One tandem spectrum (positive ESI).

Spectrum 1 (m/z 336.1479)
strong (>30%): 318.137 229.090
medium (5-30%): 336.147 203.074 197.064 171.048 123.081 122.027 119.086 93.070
Fragments with one fitting formula: 123.081 C8H11O+, 119.086 C9H11+, 93.070 C7H9+. Eluted at 3.5 min.

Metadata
Source given for the study: environmental samples
Mass spectrometer: Q Exactive
Study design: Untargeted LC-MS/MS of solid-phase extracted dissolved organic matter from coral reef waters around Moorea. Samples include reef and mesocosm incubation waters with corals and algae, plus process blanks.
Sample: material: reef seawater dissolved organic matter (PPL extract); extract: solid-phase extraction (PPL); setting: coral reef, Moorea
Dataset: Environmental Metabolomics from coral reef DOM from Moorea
